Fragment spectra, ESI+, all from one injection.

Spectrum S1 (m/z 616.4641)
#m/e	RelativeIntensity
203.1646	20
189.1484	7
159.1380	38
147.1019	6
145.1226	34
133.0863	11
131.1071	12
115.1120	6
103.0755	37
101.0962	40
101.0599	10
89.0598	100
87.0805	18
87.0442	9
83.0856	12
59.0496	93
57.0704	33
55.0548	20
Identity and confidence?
[M+NH4]+ of C30H62O11; a weak lead is CCCCCCCCCCOCCOCCOCCOCCOCCOCCOCCOCCOCCOCCO or something close to it. Likely class: Organooxygen compounds. Elutes at 286 s.
Annotated peaks: 203.1646 C11H23O3+; 189.1484 C10H21O3+; 159.1380 C9H19O2+; 147.1019 C7H15O3+; 145.1226 C8H17O2+; 133.0863 C6H13O3+; 131.1071 C7H15O2+; 115.1120 C7H15O+; 103.0755 C5H11O2+; 101.0962 C6H13O+; 101.0599 C5H9O2+; 89.0598 C4H9O2+; 87.0805 C5H11O+; 87.0442 C4H7O2+; 83.0856 C6H11+; 59.0496 C3H7O+; 57.0704 C4H9+; 55.0548 C4H7+

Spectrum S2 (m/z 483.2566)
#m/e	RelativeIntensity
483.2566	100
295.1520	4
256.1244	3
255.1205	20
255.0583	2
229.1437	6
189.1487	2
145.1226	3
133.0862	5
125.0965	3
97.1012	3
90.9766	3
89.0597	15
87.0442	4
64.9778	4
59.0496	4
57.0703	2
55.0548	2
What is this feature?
C23H40NaO9+; most likely C23H40O9 as [M+Na]+. No structure assigned. This scan alone may not settle the call. Elutes at 274 s.
Annotated peaks: 483.2566 precursor; 295.1520 C14H24NaO5+; 255.1205 C11H20NaO5+; 229.1437 C12H21O4+; 189.1487 C10H21O3+; 145.1226 C8H17O2+; 133.0862 C6H13O3+; 125.0965 C8H13O+; 97.1012 C7H13+; 89.0597 C4H9O2+; 87.0442 C4H7O2+; 59.0496 C3H7O+; 57.0703 C4H9+; 55.0548 C4H7+

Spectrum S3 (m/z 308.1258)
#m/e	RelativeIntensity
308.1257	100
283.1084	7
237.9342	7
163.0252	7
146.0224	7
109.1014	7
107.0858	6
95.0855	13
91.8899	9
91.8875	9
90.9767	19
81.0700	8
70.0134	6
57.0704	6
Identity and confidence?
Composition C17H19NNaO3+; not identified further. Another ion of the same compound would help confirm this. Elutes at 277 s.

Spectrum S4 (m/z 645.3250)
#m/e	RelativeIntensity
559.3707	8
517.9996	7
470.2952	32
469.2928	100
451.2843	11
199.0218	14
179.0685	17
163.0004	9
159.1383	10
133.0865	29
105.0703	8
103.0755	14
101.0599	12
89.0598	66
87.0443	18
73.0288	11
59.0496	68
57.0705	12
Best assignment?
C33H50NaO11+; most likely C33H50O11 as [M+Na]+. No structure assigned. Likely class: Steroids and steroid derivatives. Another ion of the same compound would help confirm this. Elutes at 278 s.
Annotated peaks: 469.2928 C27H42NaO5+; 451.2843 C29H39O4+; 199.0218 C6H8NaO6+; 179.0685 C8H12NaO3+; 163.0004 C6H4NaO4+; 159.1383 C9H19O2+; 133.0865 C6H13O3+; 105.0703 C8H9+; 103.0755 C5H11O2+; 101.0599 C5H9O2+; 89.0598 C4H9O2+; 87.0443 C4H7O2+; 73.0288 C3H5O2+; 59.0496 C3H7O+; 57.0705 C4H9+

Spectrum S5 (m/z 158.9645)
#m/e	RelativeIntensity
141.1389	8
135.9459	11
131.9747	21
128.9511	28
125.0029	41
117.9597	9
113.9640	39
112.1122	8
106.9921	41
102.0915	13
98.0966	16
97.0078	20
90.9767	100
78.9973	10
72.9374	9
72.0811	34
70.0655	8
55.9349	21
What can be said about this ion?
Mass differences fit HPO3 to 78.9973. No confident formula. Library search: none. Elutes at 279 s.

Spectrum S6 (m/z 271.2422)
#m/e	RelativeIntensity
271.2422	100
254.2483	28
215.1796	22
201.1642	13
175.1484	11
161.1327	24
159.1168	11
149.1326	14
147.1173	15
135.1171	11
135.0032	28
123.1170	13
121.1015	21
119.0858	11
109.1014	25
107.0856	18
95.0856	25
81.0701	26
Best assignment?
Composition C20H31+; not identified further. Elutes at 268 s.
Annotated peaks: 271.2422 precursor; 215.1796 C16H23+; 201.1642 C15H21+; 175.1484 C13H19+; 161.1327 C12H17+; 159.1168 C12H15+; 149.1326 C11H17+; 147.1173 C11H15+; 135.1171 C10H15+; 123.1170 C9H15+; 121.1015 C9H13+; 119.0858 C9H11+; 109.1014 C8H13+; 107.0856 C8H11+; 95.0856 C7H11+; 81.0701 C6H9+

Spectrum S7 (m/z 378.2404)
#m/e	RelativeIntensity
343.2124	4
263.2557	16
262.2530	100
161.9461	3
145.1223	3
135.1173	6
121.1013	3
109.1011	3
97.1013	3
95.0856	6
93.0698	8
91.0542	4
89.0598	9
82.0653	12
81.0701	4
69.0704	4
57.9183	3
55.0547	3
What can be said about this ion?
Composition C18H37NO5P+; not identified further. Much of the strong signal is not assigned to this ion. Elutes at 267 s.

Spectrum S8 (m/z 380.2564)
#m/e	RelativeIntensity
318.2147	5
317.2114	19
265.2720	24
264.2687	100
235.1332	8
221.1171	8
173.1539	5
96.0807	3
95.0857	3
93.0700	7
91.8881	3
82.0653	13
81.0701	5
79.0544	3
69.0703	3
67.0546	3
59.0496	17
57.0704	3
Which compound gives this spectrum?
Probably SPBP 18:1;O2, C18H38NO5P, as [M+H]+. Much of the strong signal is not assigned to this ion. Elutes at 284 s.

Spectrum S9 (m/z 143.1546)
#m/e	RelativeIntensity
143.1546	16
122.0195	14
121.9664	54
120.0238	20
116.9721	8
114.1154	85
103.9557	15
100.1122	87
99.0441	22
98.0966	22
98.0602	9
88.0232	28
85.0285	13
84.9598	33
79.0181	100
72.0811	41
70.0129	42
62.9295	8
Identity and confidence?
C8H19N2+; most likely C8H18N2 as [M+H]+. No structure assigned. Much of the strong signal is not assigned to this ion. Elutes at 269 s.

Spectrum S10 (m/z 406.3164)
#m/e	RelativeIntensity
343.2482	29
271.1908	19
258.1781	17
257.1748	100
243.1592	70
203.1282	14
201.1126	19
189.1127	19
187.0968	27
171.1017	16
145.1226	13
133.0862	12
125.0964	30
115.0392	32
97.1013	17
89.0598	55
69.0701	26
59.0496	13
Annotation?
Best ion formula, uncertain: C21H44NO6+. Elutes at 276 s.
Annotated peaks: 343.2482 C19H35O5+; 203.1282 C10H19O4+; 201.1126 C10H17O4+; 189.1127 C9H17O4+; 187.0968 C9H15O4+; 171.1017 C9H15O3+; 145.1226 C8H17O2+; 125.0964 C8H13O+; 115.0392 C5H7O3+; 97.1013 C7H13+; 69.0701 C5H9+; 59.0496 C3H7O+

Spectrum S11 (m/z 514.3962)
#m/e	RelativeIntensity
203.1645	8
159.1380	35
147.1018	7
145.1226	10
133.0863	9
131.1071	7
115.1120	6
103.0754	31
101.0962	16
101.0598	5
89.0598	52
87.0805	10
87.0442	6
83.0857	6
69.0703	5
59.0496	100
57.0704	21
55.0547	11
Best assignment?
Best ion formula, uncertain: C25H56NO9+. Elutes at 275 s.
Annotated peaks: 203.1645 C11H23O3+; 159.1380 C9H19O2+; 147.1018 C7H15O3+; 145.1226 C8H17O2+; 133.0863 C6H13O3+; 131.1071 C7H15O2+; 115.1120 C7H15O+; 103.0754 C5H11O2+; 101.0962 C6H13O+; 101.0598 C5H9O2+; 89.0598 C4H9O2+; 87.0805 C5H11O+; 87.0442 C4H7O2+; 83.0857 C6H11+; 69.0703 C5H9+; 59.0496 C3H7O+; 57.0704 C4H9+; 55.0547 C4H7+

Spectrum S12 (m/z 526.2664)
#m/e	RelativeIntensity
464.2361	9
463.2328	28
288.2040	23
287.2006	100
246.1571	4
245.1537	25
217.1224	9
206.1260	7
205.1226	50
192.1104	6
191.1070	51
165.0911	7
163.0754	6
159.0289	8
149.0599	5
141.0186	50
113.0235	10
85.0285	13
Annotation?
C26H40NO10+; most likely C26H36O10 as [M+NH4]+. No structure assigned. Likely class: Prenol lipids. Elutes at 267 s.
Annotated peaks: 463.2328 C25H35O8+; 287.2006 C19H27O2+; 245.1537 C16H21O2+; 217.1224 C14H17O2+; 205.1226 C13H17O2+; 191.1070 C12H15O2+; 165.0911 C10H13O2+; 163.0754 C10H11O2+; 159.0289 C6H7O5+; 149.0599 C9H9O2+; 141.0186 C6H5O4+; 113.0235 C5H5O3+; 85.0285 C4H5O2+

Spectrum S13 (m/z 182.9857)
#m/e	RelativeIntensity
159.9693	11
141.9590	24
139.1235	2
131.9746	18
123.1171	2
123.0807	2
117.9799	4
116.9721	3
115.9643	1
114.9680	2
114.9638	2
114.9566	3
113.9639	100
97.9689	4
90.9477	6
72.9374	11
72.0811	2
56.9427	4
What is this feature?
Likely inorganic or metal-containing ion. Elutes at 279 s.

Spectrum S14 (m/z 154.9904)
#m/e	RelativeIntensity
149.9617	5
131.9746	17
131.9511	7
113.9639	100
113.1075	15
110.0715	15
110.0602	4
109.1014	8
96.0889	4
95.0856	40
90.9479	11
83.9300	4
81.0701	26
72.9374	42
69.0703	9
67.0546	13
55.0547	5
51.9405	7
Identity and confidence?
Probably not a sample metabolite as such: iron adduct ion, FeC4H7N2O+. Elutes at 282 s.

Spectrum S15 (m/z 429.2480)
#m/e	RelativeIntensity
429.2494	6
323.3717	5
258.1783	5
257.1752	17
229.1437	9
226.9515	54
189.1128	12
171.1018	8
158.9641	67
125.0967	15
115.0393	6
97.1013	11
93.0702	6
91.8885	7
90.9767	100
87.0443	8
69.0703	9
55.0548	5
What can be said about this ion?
Composition C22H37O8+; not identified further. This scan alone may not settle the call. Much of the strong signal is not assigned to this ion. Elutes at 267 s.

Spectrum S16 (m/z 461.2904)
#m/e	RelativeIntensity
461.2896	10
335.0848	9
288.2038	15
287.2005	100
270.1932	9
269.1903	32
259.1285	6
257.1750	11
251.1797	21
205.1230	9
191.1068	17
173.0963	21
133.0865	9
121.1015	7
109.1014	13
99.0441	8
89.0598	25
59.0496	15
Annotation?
Best ion formula, uncertain: C27H41O6+. Likely class: Steroids and steroid derivatives. Elutes at 270 s.
Annotated peaks: 461.2896 precursor; 287.2005 C19H27O2+; 269.1903 C19H25O+; 257.1750 C14H25O4+; 251.1797 C19H23+; 205.1230 C13H17O2+; 191.1068 C12H15O2+; 173.0963 C12H13O+; 121.1015 C9H13+; 109.1014 C8H13+; 99.0441 C5H7O2+; 59.0496 C3H7O+

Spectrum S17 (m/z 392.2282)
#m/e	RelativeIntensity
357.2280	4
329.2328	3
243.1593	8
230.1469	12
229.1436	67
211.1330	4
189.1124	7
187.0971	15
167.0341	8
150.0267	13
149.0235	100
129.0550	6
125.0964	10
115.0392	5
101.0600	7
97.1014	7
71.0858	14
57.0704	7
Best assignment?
Tentatively C=C(C)C(=O)OCCOCCOCCOCCOCCOC(=O)C(=C)C (C18H30O8, [M+NH4]+). This scan alone may not settle the call. Elutes at 263 s.
Annotated peaks: 243.1593 C13H23O4+; 229.1436 C12H21O4+; 211.1330 C12H19O3+; 189.1124 C9H17O4+; 187.0971 C9H15O4+; 167.0341 C8H7O4+; 149.0235 C8H5O3+; 129.0550 C6H9O3+; 125.0964 C8H13O+; 115.0392 C5H7O3+; 101.0600 C5H9O2+; 97.1014 C7H13+; 71.0858 C5H11+; 57.0704 C4H9+
Chance of each structure for C18H30O8 [M+NH4]+: 66% C=C(C)C(=O)OCCOCCOCCOCCOCCOC(=O)C(=C)C; 34% not listed

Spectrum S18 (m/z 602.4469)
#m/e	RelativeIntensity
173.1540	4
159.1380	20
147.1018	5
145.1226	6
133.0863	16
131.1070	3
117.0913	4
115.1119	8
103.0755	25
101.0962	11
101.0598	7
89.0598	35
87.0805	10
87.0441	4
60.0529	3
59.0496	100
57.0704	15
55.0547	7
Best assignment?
[M+NH4]+ of C29H60O11; a weak lead is CCCCCOCCOCCOCCOCCOCCOCCOCCOCCOCCOCCOCCCC or something close to it. Elutes at 274 s.
Annotated peaks: 159.1380 C9H19O2+; 147.1018 C7H15O3+; 145.1226 C8H17O2+; 133.0863 C6H13O3+; 115.1119 C7H15O+; 103.0755 C5H11O2+; 101.0962 C6H13O+; 101.0598 C5H9O2+; 89.0598 C4H9O2+; 87.0805 C5H11O+; 59.0496 C3H7O+; 57.0704 C4H9+; 55.0547 C4H7+

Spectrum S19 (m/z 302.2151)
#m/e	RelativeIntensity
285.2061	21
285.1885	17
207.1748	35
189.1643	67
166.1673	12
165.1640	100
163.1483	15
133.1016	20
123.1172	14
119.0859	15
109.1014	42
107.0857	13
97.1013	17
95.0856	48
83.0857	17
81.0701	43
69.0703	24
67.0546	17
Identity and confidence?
Best ion formula, uncertain: C16H32NO2S+. Elutes at 268 s.
Annotated peaks: 285.1885 C16H29O2S+; 207.1748 C14H23O+; 189.1643 C14H21+; 165.1640 C12H21+; 163.1483 C12H19+; 133.1016 C10H13+; 123.1172 C9H15+; 119.0859 C9H11+; 109.1014 C8H13+; 107.0857 C8H11+; 97.1013 C7H13+; 95.0856 C7H11+; 83.0857 C6H11+; 81.0701 C6H9+; 69.0703 C5H9+; 67.0546 C5H7+

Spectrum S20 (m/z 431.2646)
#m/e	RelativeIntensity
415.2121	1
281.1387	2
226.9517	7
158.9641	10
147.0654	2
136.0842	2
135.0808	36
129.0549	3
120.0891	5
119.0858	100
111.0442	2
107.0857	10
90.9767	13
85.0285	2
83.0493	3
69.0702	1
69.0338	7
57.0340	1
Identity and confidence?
Best ion formula, uncertain: C22H39O8+. Another ion of the same compound would help confirm this. Elutes at 284 s.
Annotated peaks: 135.0808 C9H11O+; 119.0858 C9H11+; 107.0857 C8H11+; 69.0338 C4H5O+

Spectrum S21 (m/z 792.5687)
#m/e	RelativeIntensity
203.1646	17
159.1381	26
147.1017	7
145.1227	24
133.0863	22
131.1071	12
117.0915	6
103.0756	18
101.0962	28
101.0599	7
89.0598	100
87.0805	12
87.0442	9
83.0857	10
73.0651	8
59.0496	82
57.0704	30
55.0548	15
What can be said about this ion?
Best ion formula, uncertain: C38H82NO15+. Elutes at 280 s.
Annotated peaks: 203.1646 C11H23O3+; 159.1381 C9H19O2+; 147.1017 C7H15O3+; 145.1227 C8H17O2+; 133.0863 C6H13O3+; 131.1071 C7H15O2+; 117.0915 C6H13O2+; 103.0756 C5H11O2+; 101.0962 C6H13O+; 101.0599 C5H9O2+; 89.0598 C4H9O2+; 87.0805 C5H11O+; 87.0442 C4H7O2+; 83.0857 C6H11+; 73.0651 C4H9O+; 59.0496 C3H7O+; 57.0704 C4H9+; 55.0548 C4H7+

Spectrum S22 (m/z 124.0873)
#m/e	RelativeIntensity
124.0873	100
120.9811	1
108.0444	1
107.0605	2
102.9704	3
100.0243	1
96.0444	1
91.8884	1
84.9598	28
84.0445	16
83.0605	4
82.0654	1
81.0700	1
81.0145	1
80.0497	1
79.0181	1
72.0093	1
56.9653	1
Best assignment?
Best ion formula, uncertain: C6H10N3+. The call may need more than this one scan. Elutes at 278 s.

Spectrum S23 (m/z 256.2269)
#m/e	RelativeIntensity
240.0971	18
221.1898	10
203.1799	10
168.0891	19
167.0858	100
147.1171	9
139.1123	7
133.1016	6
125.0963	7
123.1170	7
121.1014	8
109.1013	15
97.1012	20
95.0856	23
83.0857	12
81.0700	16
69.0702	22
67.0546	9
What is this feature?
Best ion formula, uncertain: C15H30NO2+. This scan alone may not settle the call. Much of the strong signal is not assigned to this ion. Elutes at 285 s.

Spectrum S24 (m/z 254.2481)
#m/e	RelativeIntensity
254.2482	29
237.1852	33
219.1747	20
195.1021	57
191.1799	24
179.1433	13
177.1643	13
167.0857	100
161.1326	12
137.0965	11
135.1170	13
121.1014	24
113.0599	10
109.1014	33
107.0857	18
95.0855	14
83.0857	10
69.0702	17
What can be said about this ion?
Best ion formula, uncertain: C16H32NO+. Another ion of the same compound would help confirm this. Much of the strong signal is not assigned to this ion. Elutes at 271 s.

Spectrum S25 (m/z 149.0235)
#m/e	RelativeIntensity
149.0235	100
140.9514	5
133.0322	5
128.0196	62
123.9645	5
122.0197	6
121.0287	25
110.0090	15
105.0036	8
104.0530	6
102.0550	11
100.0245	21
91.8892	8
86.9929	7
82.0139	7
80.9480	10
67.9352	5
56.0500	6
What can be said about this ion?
Composition C8H5O3+; not identified further. This scan alone may not settle the call. Elutes at 264 s.

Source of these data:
Source: Homo sapiens
Mass spectrometer: Q Exactive
Study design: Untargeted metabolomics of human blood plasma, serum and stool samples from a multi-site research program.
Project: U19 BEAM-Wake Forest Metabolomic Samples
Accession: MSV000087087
